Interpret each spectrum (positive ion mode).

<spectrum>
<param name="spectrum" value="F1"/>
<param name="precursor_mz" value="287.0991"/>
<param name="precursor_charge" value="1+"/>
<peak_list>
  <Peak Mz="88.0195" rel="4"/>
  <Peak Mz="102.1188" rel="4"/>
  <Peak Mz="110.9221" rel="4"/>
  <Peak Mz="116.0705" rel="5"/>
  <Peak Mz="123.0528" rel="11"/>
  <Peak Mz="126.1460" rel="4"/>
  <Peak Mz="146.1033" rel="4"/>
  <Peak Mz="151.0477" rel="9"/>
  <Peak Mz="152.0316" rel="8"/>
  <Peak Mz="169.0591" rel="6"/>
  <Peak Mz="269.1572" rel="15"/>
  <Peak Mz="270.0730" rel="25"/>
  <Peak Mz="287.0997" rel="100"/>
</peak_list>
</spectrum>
Tentatively Phenylacetylglutamine, NC(=O)CCC(NC(=O)Cc1ccccc1)C(=O)O or a related isomer (C13H16N2O4, [M+Na]+). Likely class: Carboxylic acids and derivatives. (p = 0.60). Eluted at 1.8 min.
Possible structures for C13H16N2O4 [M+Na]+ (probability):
Phenylacetylglutamine, NC(=O)CCC(NC(=O)Cc1ccccc1)C(=O)O 0.39
something else 0.61
Peaks:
116.0705: C5H10NO2+
123.0528: C4H8N2NaO+
151.0477: C5H8N2NaO2+
152.0316: C5H7NNaO3+
270.0730: C13H13NNaO4+
287.0997: C13H16N2NaO4+ (precursor)

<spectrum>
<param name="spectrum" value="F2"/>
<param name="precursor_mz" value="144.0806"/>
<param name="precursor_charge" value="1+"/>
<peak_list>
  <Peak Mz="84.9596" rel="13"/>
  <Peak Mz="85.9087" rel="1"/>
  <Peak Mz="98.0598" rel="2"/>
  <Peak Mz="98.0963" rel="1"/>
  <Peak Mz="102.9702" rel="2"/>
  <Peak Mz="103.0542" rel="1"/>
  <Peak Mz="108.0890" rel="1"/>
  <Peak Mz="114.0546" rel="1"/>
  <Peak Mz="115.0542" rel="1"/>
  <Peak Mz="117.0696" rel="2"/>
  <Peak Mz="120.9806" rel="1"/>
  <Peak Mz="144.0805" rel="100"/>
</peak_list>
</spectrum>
Best ion formula, uncertain: C10H10N+. Eluted at 1.6 min.

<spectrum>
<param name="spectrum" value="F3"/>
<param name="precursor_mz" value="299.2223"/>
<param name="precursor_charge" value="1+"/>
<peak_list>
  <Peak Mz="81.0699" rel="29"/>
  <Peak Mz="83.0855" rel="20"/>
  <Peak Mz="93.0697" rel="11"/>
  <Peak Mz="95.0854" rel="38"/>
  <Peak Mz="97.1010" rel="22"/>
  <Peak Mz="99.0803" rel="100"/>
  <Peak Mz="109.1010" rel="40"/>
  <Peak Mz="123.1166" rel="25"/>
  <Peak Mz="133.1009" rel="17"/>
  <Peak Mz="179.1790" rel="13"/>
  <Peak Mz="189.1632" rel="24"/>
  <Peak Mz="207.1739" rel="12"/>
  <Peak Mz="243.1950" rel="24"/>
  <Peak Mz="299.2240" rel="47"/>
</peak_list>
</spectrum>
Best ion formula, uncertain: C17H31O4+. Another ion of the same compound would help confirm this. (p = 0.86). Eluted at 4.9 min.
Peaks:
81.0699: C6H9+
83.0855: C6H11+
93.0697: C7H9+
95.0854: C7H11+
97.1010: C7H13+
99.0803: C6H11O+
109.1010: C8H13+
123.1166: C9H15+
133.1009: C10H13+
179.1790: C13H23+
189.1632: C14H21+
207.1739: C14H23O+
243.1950: C14H27O3+
299.2240: C17H31O4+ (precursor)

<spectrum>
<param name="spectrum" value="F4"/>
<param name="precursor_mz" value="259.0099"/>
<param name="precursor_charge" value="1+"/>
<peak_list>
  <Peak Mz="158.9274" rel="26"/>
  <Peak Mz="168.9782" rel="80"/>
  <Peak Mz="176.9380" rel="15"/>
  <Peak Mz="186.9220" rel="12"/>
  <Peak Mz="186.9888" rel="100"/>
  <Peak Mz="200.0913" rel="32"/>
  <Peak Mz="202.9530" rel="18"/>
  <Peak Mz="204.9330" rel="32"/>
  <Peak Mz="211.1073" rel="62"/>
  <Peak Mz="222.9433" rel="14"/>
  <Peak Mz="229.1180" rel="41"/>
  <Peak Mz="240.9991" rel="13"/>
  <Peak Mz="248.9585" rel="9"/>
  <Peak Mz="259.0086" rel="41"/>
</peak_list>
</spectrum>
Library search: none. Formula: undetermined. Losses from the precursor: H2O to 240.9991. Eluted at 0.3 min.

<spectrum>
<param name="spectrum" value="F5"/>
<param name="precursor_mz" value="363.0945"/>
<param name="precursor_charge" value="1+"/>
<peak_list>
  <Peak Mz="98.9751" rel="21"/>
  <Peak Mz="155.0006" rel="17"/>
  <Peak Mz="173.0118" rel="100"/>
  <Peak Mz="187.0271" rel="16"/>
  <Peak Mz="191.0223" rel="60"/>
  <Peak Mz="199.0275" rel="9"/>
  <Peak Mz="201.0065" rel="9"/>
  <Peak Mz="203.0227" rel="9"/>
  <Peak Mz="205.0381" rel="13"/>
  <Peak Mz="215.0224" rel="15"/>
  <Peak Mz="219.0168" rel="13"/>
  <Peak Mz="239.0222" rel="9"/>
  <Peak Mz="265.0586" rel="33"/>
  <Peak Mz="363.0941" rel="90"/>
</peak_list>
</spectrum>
Likely metal adduct ion. (p = 0.56). Eluted at 0.5 min.

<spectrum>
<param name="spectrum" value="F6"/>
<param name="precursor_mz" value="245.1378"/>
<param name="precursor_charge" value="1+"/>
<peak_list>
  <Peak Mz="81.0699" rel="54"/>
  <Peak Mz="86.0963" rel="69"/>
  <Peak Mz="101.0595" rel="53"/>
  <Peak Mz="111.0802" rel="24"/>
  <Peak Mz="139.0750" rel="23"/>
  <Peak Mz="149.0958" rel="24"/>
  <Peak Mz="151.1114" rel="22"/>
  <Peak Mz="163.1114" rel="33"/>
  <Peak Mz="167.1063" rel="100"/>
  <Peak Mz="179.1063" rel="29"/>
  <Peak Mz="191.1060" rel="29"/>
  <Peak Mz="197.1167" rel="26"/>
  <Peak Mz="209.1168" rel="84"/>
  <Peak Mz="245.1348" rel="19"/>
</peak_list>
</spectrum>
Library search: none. Formula: undetermined. Losses from the precursor: 2 H2O to 209.1168, 3 H2O to 191.1060. Fragments with one fitting formula: 151.1114 C10H15O+, 111.0802 C7H11O+, 101.0595 C5H9O2+, 86.0963 C5H12N+, 81.0699 C6H9+. Eluted at 2.1 min.

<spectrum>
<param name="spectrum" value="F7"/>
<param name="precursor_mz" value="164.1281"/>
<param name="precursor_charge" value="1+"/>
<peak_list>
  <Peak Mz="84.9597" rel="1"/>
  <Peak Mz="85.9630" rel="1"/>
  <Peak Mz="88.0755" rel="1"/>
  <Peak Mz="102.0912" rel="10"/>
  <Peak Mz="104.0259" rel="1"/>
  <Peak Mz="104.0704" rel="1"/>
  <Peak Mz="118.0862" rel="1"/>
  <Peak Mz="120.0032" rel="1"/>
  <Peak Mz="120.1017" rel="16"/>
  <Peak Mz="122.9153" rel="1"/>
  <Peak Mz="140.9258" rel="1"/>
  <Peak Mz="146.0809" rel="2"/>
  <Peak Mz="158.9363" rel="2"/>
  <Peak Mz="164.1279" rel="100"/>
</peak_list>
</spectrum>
[M]+ of C7H18NO3; best candidate, uncertain: tris(2-hydroxyethyl)-methylazanium, C[N+](CCO)(CCO)CCO. (p = 0.70). Eluted at 0.3 min.
Possible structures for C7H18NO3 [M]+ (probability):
tris(2-hydroxyethyl)-methylazanium, C[N+](CCO)(CCO)CCO 0.70
something else 0.30
Peaks:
88.0755: C4H10NO+
102.0912: C5H12NO+
104.0704: C4H10NO2+
118.0862: C5H12NO2+
120.1017: C5H14NO2+
164.1279: C7H18NO3+ (precursor)

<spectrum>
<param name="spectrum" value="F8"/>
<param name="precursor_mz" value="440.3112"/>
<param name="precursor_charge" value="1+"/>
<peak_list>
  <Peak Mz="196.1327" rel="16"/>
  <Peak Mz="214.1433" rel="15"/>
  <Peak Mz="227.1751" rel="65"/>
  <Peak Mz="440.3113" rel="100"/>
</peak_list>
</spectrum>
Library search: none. Candidate ion formulas, none certain: C23H42N3O5+ (score 0.83, explains 100%). Top candidate: [M+H]+ of C23H41N3O5. Assuming C23H42N3O5+: fragments: 227.1751 C12H23N2O2+, 214.1433 C11H20NO3+, 196.1327 C11H18NO2+. Eluted at 3.2 min.

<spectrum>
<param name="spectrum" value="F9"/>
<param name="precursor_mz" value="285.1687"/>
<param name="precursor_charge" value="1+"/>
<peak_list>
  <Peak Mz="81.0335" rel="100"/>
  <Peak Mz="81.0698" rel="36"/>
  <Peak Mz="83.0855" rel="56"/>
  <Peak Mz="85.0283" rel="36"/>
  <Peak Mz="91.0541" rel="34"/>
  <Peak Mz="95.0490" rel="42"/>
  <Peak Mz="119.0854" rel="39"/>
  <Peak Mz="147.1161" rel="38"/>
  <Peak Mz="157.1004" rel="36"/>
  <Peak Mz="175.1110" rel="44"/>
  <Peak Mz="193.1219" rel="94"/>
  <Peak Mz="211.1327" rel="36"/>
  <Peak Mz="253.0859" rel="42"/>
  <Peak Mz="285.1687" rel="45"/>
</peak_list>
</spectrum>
Ion C15H25O5+, likely [M+H]+ of C15H24O5; structure open. (p = 0.71). Eluted at 4.2 min.
Possible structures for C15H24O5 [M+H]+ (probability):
O=C(CCCCCCCc1ccco1)OCC(O)CO (in silico) 0.11
CCC=CCC1C(=O)CCC1CC(=O)OCC(O)CO 0.10
something else 0.79
Peaks:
81.0335: C5H5O+
81.0698: C6H9+
83.0855: C6H11+
85.0283: C4H5O2+
91.0541: C7H7+
95.0490: C6H7O+
119.0854: C9H11+
147.1161: C11H15+
157.1004: C12H13+
175.1110: C12H15O+
193.1219: C12H17O2+
211.1327: C12H19O3+
285.1687: C15H25O5+ (precursor)

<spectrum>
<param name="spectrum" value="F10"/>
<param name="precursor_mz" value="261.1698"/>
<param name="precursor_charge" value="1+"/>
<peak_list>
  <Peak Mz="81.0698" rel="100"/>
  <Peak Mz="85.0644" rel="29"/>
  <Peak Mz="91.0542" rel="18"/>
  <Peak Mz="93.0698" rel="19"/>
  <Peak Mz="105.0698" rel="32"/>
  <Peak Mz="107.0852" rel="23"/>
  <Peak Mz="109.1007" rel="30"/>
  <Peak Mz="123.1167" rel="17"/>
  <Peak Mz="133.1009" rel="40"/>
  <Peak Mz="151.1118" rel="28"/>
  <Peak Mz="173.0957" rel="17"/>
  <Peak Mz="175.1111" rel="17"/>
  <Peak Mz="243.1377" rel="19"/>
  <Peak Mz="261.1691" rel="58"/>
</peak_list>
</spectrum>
Best ion formula, uncertain: C13H25O5+. Another ion of the same compound would help confirm this. (p = 0.88). Eluted at 2.8 min.
Peaks:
81.0698: C6H9+
85.0644: C5H9O+
91.0542: C7H7+
93.0698: C7H9+
105.0698: C8H9+
107.0852: C8H11+
109.1007: C8H13+
123.1167: C9H15+
133.1009: C10H13+
151.1118: C10H15O+
173.0957: C12H13O+
175.1111: C12H15O+
261.1691: C13H25O5+ (precursor)

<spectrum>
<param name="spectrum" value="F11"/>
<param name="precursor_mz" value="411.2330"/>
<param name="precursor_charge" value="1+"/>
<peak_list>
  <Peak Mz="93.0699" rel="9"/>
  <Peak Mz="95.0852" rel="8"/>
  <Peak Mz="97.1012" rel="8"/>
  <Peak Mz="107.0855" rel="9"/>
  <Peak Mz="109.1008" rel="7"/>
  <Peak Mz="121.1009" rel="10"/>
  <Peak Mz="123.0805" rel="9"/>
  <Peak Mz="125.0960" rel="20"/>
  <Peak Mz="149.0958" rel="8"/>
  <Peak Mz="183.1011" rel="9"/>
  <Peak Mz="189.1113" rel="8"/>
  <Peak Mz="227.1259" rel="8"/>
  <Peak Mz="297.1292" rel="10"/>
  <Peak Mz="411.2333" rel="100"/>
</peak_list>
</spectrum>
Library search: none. Candidate ion formulas, none certain: C17H35N2O9+ (score 0.67, explains 91%); C20H36NaO7+ (score 0.28, explains 100%). Top candidate: [M+H]+ of C17H34N2O9. Assuming C17H35N2O9+: fragments: 297.1292 C10H21N2O8+, 189.1113 C9H17O4+, 183.1011 C10H15O3+, 149.0958 C10H13O+, 125.0960 C8H13O+, 123.0805 C8H11O+, 121.1009 C9H13+, 109.1008 C8H13+, 107.0855 C8H11+, 97.1012 C7H13+, 95.0852 C7H11+, 93.0699 C7H9+. Eluted at 4.4 min.

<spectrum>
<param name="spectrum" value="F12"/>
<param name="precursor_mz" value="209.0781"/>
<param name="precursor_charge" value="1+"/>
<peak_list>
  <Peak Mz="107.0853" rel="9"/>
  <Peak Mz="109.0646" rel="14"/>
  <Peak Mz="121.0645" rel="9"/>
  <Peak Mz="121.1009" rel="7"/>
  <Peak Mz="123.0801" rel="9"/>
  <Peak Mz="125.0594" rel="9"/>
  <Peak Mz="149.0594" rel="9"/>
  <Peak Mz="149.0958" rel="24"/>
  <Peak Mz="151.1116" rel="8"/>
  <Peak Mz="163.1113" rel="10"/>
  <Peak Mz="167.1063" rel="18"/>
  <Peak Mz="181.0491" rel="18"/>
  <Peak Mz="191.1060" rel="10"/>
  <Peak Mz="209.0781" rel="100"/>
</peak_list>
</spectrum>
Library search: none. Formula: undetermined. Fragments with one fitting formula: 125.0594 C7H9O2+, 123.0801 C8H11O+, 109.0646 C7H9O+, 107.0853 C8H11+. Eluted at 2.3 min.

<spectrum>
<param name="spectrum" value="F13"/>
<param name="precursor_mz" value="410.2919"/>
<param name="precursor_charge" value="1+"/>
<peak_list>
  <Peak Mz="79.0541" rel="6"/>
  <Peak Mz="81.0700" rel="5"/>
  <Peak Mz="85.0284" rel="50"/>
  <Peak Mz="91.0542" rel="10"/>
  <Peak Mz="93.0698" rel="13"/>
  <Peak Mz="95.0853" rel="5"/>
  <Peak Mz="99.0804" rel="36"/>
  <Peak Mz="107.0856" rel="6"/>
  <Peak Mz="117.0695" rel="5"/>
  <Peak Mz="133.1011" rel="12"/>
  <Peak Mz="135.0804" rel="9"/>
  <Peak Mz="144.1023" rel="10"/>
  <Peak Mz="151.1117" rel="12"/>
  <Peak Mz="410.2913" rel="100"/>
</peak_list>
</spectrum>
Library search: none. Candidate ion formulas, none certain: C20H44NO5S+ (score 0.14, explains 89%). Fragments with one fitting formula: 151.1117 C10H15O+, 144.1023 C7H14NO2+, 135.0804 C9H11O+, 133.1011 C10H13+, 117.0695 C9H9+, 107.0856 C8H11+, 99.0804 C6H11O+, 95.0853 C7H11+, 93.0698 C7H9+, 91.0542 C7H7+, 85.0284 C4H5O2+, 81.0700 C6H9+, 79.0541 C6H7+. Eluted at 4.6 min.

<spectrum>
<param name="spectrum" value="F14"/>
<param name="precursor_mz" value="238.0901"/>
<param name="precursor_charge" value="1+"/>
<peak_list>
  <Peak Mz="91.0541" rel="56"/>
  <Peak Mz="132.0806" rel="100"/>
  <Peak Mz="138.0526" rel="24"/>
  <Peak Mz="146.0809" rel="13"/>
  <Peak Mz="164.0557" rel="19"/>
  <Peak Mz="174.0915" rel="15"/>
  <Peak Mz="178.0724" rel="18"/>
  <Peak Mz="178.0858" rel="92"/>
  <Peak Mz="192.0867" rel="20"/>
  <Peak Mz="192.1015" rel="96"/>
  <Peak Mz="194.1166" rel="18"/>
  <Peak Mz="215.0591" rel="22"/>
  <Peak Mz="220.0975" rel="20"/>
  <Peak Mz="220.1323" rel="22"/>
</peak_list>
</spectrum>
Best ion formula, uncertain: C11H13N2O4+. The selected precursor is its M+1 isotope peak. Eluted at 0.7 min.

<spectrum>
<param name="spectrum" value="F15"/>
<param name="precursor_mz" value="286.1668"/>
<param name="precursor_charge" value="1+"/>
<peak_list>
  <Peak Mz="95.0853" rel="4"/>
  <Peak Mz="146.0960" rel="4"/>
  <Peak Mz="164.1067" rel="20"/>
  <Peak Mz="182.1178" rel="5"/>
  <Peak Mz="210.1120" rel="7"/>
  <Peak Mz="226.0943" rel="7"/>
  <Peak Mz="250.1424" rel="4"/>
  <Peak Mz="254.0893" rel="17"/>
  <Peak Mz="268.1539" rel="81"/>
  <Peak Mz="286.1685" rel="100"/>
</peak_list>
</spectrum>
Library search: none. Formula: undetermined. Fragments with one fitting formula: 164.1067 C10H14NO+, 95.0853 C7H11+. Eluted at 1.9 min.

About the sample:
Source given for the study: Homo sapiens
MS platform: Q Exactive
Study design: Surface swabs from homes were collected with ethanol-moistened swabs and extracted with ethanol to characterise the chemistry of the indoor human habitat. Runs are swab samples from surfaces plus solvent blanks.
Material: surface swab
Setting: house
Extract: ethanol
Study: Homechem LCMS data
